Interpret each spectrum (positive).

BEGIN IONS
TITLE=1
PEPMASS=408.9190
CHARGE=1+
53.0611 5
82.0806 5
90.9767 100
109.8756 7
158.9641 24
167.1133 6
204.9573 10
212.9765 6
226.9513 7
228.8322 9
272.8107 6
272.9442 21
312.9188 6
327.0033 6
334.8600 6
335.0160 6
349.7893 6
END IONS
Likely inorganic or metal-containing ion. Estimated probability 0.80. Observed at 14 s.

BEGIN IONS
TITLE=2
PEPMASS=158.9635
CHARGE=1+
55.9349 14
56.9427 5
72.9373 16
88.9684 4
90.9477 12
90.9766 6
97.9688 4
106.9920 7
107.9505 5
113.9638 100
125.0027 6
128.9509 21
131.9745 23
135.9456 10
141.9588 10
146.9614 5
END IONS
Likely inorganic or metal-containing ion. Estimated probability 0.80. Observed at 15 s.

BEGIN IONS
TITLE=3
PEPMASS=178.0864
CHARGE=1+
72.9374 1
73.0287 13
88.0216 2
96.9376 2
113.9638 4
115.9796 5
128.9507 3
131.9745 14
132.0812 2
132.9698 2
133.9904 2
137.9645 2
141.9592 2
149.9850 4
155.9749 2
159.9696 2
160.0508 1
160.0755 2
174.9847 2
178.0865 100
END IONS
The ion is C10H12NO2+. This ion alone may not settle the call. Observed at 18 s.

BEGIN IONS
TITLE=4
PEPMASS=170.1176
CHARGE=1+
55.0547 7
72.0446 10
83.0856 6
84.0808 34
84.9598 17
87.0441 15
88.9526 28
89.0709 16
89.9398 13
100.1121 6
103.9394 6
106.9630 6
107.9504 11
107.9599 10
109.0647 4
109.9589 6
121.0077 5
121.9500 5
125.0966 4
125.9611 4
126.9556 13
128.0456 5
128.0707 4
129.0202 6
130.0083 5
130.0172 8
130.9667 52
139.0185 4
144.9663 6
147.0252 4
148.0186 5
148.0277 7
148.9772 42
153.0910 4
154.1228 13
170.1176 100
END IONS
Tentative composition C9H16NO2+. Some main peaks are unassigned, so the spectrum may be mixed. Observed at 19 s.

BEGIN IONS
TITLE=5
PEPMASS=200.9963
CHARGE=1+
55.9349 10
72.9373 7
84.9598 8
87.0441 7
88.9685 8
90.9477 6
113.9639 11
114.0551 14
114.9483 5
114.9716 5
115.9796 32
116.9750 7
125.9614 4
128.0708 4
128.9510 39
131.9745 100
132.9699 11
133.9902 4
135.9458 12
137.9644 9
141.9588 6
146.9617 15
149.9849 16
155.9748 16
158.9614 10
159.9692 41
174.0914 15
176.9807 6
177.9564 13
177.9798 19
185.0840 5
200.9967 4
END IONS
Likely inorganic or metal-containing ion. Estimated probability 0.80. Observed at 19 s.

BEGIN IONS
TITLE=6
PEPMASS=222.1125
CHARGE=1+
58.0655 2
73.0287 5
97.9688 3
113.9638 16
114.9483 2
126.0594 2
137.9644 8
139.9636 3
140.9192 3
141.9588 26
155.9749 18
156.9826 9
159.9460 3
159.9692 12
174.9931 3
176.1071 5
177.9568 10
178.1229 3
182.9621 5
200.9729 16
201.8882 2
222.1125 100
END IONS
Tentative composition C12H16NO3+. Observed at 19 s.

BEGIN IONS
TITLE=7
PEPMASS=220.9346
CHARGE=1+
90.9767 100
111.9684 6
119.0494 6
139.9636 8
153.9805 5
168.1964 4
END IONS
Likely inorganic or metal-containing ion. Estimated probability 0.80. Observed at 21 s.

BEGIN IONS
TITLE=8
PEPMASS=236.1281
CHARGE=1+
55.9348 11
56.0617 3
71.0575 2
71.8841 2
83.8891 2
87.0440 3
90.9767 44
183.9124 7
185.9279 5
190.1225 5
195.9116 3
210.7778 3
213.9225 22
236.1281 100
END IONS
Tentative composition C13H18NO3+. May be an in-source fragment. Observed at 21 s.

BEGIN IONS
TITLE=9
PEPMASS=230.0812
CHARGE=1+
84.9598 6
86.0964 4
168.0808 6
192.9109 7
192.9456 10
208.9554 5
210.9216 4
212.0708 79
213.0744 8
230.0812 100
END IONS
Tentative composition C13H12NO3+. This spectrum alone may not be enough to confirm it. Estimated probability 0.84. Observed at 24 s.
Peak assignments: 168.0808 C12H10N+ | 212.0708 C13H10NO2+ | 230.0812 precursor

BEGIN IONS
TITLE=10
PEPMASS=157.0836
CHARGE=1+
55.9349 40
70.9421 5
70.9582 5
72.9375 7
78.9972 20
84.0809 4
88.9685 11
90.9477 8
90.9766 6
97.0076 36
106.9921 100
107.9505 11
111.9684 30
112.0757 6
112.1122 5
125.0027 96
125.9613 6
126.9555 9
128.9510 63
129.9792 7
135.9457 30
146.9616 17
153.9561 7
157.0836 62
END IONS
The ion is C6H14NaO3+. This ion alone may not settle the call. Some main peaks are unassigned, so the spectrum may be mixed. Observed at 24 s.

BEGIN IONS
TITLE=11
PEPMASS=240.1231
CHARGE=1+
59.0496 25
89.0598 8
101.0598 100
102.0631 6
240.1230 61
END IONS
Tentative composition C12H18NO4+. Estimated probability 0.61. Observed at 25 s.
Peak assignments: 59.0496 C3H7O+ | 89.0598 C4H9O2+ | 101.0598 C5H9O2+ | 240.1230 precursor

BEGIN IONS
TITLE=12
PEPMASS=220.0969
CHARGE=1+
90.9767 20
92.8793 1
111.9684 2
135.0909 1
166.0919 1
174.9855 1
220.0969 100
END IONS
Tentative composition C12H14NO3+. This ion alone may not settle the call. Observed at 27 s.

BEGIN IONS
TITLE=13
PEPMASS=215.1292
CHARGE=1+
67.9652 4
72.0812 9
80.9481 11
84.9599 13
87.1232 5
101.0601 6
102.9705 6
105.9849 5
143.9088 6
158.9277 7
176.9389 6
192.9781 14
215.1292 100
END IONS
Likely inorganic or metal-containing ion. A better scan would help confirm this. Estimated probability 0.78. Observed at 30 s.

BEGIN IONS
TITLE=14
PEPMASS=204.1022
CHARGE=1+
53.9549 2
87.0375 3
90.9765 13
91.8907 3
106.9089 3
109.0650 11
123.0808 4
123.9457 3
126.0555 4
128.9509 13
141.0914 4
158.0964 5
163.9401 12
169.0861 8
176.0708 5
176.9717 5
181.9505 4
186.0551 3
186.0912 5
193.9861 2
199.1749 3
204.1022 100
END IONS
Tentative composition C12H14NO2+. This ion alone may not settle the call. Observed at 31 s.

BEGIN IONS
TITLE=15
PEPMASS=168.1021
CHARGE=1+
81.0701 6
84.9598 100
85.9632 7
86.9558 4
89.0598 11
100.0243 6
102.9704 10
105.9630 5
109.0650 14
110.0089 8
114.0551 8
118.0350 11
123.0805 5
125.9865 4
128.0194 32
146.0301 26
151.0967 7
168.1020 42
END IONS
Tentative composition C9H14NO2+. Some main peaks are unassigned, so the spectrum may be mixed. Observed at 33 s.

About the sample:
Mass spectrometer: Q Exactive
Study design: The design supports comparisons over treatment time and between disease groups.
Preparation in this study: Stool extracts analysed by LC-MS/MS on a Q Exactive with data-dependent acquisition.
Run type: pooled QC
Dataset: Untargeted Metabolomics Samples UCSD
